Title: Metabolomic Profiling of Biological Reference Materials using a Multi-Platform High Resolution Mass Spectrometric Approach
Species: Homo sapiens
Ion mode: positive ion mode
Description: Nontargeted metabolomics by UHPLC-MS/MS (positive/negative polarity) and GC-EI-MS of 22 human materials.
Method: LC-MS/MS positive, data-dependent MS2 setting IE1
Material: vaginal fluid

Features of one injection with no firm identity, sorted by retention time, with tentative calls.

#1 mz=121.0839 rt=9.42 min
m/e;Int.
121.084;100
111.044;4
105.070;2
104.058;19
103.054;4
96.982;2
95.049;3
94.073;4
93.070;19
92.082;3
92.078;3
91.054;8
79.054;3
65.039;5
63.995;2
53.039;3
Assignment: Composition C8H10N+; not identified further. The selected precursor is its M+1 isotope peak. (p = 0.93)

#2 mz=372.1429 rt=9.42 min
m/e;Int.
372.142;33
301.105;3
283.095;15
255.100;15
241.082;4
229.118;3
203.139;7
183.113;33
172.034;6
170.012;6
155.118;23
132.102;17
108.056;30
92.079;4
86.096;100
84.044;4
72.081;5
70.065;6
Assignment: By mass alone: 155.118 C8H15N2O+, 132.102 C6H14NO2+, 108.056 C5H6N3+, 86.096 C5H12N+, 70.065 C4H8N+.

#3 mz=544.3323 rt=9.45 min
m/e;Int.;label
544.333;31;precursor
499.275;100;C22H43O12+ (loss of C2H7N)
455.247;9;C20H39O11+ (loss of C4H11NO)
411.223;9;C18H35O10+ (loss of C6H15NO2)
367.197;7;C16H31O9+ (loss of C8H19NO3)
349.185;7;
305.159;13;
287.149;10;C14H23O6+
251.081;8;
243.122;11;C12H19O5+
229.154;14;
199.096;10;C10H15O4+
195.123;14;C8H19O5+
177.112;15;C8H17O4+
175.096;10;C8H15O4+
173.080;8;C8H13O4+
155.070;24;C8H11O3+
151.096;10;C6H15O4+
133.086;63;C6H13O3+
131.070;6;C6H11O3+
111.044;18;C6H7O2+
99.044;24;C5H7O2+
89.060;64;C4H9O2+
87.044;30;C4H7O2+
86.096;13;
72.081;6;
70.065;23;
69.034;6;C4H5O+
Assignment: Best ion formula, uncertain: C24H50NO12+. (p = 0.75)

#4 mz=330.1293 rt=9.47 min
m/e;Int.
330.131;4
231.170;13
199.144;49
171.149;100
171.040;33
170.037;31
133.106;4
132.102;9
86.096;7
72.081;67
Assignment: Ion C15H22ClN2O4+, likely [M+H]+ of C15H21ClN2O4; structure open. Class: Carboxylic acids and derivatives. The selected precursor is its M+1 isotope peak. (p = 0.90)

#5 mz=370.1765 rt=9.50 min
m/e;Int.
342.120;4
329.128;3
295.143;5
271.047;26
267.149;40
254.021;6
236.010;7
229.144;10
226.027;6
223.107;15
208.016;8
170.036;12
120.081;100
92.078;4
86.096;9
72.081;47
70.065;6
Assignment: By mass alone: 120.081 C8H10N+, 86.096 C5H12N+, 72.081 C4H10N+, 70.065 C4H8N+. Ranked ion formulas (unconfirmed): C20H24N3O4+ 0.19.

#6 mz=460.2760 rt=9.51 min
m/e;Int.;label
329.182;12;C14H25N4O5+ (loss of C6H13NO2)
311.170;23;C14H23N4O4+ (loss of C6H15NO3)
284.162;5;
283.176;14;
245.186;19;C12H25N2O3+
233.114;6;C9H17N2O5+
228.178;6;
227.175;7;C12H23N2O2+
216.098;39;C8H14N3O4+
215.139;5;C10H19N2O3+
200.184;17;
199.181;21;C11H23N2O+
198.088;32;C8H12N3O3+
188.102;19;C7H14N3O3+
187.144;5;C9H19N2O2+
178.115;4;
171.076;8;C7H11N2O3+
143.082;5;C6H11N2O2+
134.089;12;
133.086;29;C6H13O3+
103.039;9;C4H7O3+
90.063;10;
89.060;48;C4H9O2+
87.099;10;
86.096;100;C5H12N+
74.060;5;C3H8NO+
72.081;4;C4H10N+
70.065;7;C4H8N+
Assignment: Best ion formula, uncertain: C20H38N5O7+. (p = 0.83)

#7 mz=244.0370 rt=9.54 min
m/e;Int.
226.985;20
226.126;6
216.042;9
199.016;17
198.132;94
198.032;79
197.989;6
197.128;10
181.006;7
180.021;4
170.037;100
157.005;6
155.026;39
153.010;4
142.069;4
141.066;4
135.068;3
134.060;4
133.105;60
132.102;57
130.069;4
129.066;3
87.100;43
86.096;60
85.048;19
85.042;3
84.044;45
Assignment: Composition C10H11ClNO4+; not identified further. This ion alone may not settle the call. Much of the strong signal is not assigned to this ion.

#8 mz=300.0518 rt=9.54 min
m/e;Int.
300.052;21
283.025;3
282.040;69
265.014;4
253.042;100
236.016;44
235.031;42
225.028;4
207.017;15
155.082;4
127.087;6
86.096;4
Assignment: Mass differences fit H2O to 282.040.

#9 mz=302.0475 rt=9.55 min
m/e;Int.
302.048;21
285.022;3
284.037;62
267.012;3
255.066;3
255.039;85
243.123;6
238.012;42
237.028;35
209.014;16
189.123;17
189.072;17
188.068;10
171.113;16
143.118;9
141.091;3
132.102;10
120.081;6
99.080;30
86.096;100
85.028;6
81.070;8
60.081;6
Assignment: Mass differences fit H2O to 284.037. By mass alone: 99.080 C6H11O+, 86.096 C5H12N+, 85.028 C4H5O2+, 81.070 C6H9+, 60.081 C3H10N+.

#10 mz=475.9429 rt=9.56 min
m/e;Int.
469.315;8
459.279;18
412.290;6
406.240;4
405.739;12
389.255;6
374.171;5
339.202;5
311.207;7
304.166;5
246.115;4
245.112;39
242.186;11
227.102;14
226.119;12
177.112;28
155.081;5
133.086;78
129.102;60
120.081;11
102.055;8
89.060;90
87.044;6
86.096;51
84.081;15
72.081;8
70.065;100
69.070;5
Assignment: By mass alone: 155.081 C7H11N2O2+, 133.086 C6H13O3+, 129.102 C6H13N2O+, 120.081 C8H10N+, 102.055 C4H8NO2+, 89.060 C4H9O2+, 87.044 C4H7O2+, 86.096 C5H12N+, 84.081 C5H10N+, 72.081 C4H10N+, 70.065 C4H8N+.

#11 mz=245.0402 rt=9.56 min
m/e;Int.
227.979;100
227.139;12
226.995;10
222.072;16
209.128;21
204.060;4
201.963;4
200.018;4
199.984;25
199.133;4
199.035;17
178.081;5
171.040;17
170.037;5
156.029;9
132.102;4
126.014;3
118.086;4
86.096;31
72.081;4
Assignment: Best ion formula, uncertain: C10H11ClNO4+. The selected precursor is its M+1 isotope peak.

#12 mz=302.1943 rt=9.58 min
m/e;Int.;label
302.196;100;precursor
284.037;7;
255.039;10;
243.123;11;C12H19O5+ (loss of C3H9N)
238.013;4;
237.029;4;
209.014;2;
189.123;2;
171.113;4;
159.102;5;C8H15O3+ (loss of C7H13NO2)
145.049;3;C6H9O4+ (loss of C9H19NO)
144.102;2;
143.118;9;
141.091;1;
132.102;1;
120.081;4;C8H10N+ (loss of C7H18O5)
99.080;48;C6H11O+
86.096;12;C5H12N+
85.028;6;C4H5O2+
81.070;11;C6H9+
60.081;8;C3H10N+
Assignment: Ion C15H28NO5+, likely [M+H]+ of C15H27NO5; structure open. (p = 0.72).
Candidates for C15H27NO5 [M+H]+, with the chance of each: CC1CCCC(CC(=O)OC(CC(=O)[O-])C[N+](C)(C)C)O1 (in silico) (12%) | not listed (88%)

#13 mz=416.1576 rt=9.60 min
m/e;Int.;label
329.126;3;
271.102;4;
201.123;22;C9H17N2O3+
173.128;100;C8H17N2O2+
170.037;3;
87.055;3;
86.096;21;C5H12N+
72.081;6;C4H10N+
70.065;4;
Assignment: Ion C18H27ClN3O6+, likely [M+H]+ of C18H26ClN3O6; structure open. Class: Carboxylic acids and derivatives. (p = 0.82).
Candidates for C18H26ClN3O6 [M+H]+, with the chance of each: CC(C)CC(NC(=O)C(N)CO)C(=O)NC(Cc1ccc(O)c(Cl)c1)C(=O)O (in silico) (8%) | CCC(C)C(NC(=O)C(N)CO)C(=O)NC(Cc1ccc(O)c(Cl)c1)C(=O)O (in silico) (6%) | not listed (86%)

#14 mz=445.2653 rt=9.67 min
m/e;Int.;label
413.259;3;
382.135;17;
365.107;3;
314.171;9;C14H24N3O5+ (loss of C6H13NO2)
314.073;22;
297.047;11;
286.076;13;
269.049;14;
268.164;3;
246.145;8;C10H20N3O4+ (loss of C10H17NO3)
246.041;8;
231.170;29;C11H23N2O3+
229.119;8;C10H17N2O4+
215.103;35;C9H15N2O4+
201.087;6;C8H13N2O4+
187.108;18;C8H15N2O3+
172.034;73;
170.037;6;
132.102;8;C6H14NO2+
86.096;31;C5H12N+
72.081;100;C4H10N+
70.065;6;C4H8N+
Assignment: Ion C20H37N4O7+, likely [M+H]+ of C20H36N4O7; structure open. (p = 0.74)

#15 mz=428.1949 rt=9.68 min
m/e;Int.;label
329.127;6;C15H22ClN2O4+ (loss of C5H9NO)
315.111;4;
311.107;4;
281.074;12;C18H14ClO+ (loss of C2H17N3O4)
263.106;4;
263.064;6;
235.111;18;C17H15O+ (loss of C3H16ClN3O4)
230.158;6;
229.155;4;C11H21N2O3+ (loss of C9H10ClNO2)
219.150;4;C13H19N2O+
217.134;5;C13H17N2O+
213.160;34;C11H21N2O2+
185.165;100;C10H21N2O+
129.102;7;C6H13N2O+
120.081;19;C8H10N+
92.079;4;
86.096;86;C5H12N+
72.081;42;C4H10N+
70.065;20;C4H8N+
Assignment: Ion C20H31ClN3O5+, likely [M+H]+ of C20H30ClN3O5; structure open. (p = 0.76)

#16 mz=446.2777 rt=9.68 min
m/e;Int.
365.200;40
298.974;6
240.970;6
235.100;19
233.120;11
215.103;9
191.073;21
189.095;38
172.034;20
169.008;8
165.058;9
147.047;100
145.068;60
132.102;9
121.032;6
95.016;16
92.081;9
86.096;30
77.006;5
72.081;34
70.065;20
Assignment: By mass alone: 132.102 C6H14NO2+, 86.096 C5H12N+, 72.081 C4H10N+, 70.065 C4H8N+.

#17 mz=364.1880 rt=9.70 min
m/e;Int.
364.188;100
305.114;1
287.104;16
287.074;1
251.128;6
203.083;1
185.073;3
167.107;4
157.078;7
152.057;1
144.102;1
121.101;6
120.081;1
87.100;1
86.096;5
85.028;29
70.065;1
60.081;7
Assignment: By mass alone: 167.107 C10H15O2+, 121.101 C9H13+, 86.096 C5H12N+, 85.028 C4H5O2+, 60.081 C3H10N+. Ranked ion formulas (unconfirmed): C16H31NO6P+ 0.09.

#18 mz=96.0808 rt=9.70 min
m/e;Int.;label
96.081;100;precursor
92.083;21;
92.078;20;
88.003;16;
81.057;34;
71.095;12;
70.942;24;
68.050;37;C4H6N+ (loss of C2H4)
55.055;85;C4H7+ (loss of C2H3N)
Assignment: Composition C6H10N+; not identified further. This scan alone may not settle the call. (p = 0.93)

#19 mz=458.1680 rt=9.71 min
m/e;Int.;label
329.123;13;
327.074;9;C14H16ClN2O5+ (loss of C6H13NO2)
309.065;15;
299.079;61;C13H16ClN2O4+ (loss of C7H13NO3)
281.069;68;C13H14ClN2O3+ (loss of C7H15NO4)
254.058;4;C12H13ClNO3+
246.144;6;C10H20N3O4+
236.047;7;C12H11ClNO2+
229.118;5;C10H17N2O4+
213.159;4;
170.037;46;C8H9ClNO+
159.113;3;
136.076;13;C8H10NO+
132.102;100;C6H14NO2+
120.081;7;C8H10N+
102.055;10;C4H8NO2+
86.096;87;C5H12N+
84.044;8;C4H6NO+
72.081;5;C4H10N+
70.065;13;C4H8N+
Assignment: Best ion formula, uncertain: C20H29ClN3O7+. (p = 0.59)
